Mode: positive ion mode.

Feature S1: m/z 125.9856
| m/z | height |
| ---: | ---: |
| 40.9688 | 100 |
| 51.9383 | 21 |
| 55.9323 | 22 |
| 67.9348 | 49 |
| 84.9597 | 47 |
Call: Reads as inorganic or metal-containing ion. Retention time: 2.0 min.

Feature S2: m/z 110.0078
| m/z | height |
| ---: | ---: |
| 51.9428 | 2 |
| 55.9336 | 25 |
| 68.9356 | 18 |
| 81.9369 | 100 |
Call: Reads as inorganic or metal-containing ion. Retention time: 2.0 min.

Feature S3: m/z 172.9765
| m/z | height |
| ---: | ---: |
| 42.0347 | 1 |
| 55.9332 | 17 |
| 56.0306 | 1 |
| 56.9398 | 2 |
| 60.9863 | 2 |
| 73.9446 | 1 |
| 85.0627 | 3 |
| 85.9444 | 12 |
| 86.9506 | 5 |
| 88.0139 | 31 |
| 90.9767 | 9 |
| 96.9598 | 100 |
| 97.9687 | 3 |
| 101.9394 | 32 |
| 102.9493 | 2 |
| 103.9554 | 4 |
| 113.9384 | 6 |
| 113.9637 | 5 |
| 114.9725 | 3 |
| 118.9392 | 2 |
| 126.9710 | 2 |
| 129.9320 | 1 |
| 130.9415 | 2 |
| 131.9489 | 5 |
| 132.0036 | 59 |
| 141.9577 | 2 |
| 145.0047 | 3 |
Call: Reads as inorganic or metal-containing ion. Retention time: 2.0 min.

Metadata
Source: Penicillium atrosanguineum
MS platform: 6545 Q-TOF LC/MS
Sample: time: 11 days; genotype: wild type; medium: PDB Difco; strain: 34669; extract: methanol 1:1
Title: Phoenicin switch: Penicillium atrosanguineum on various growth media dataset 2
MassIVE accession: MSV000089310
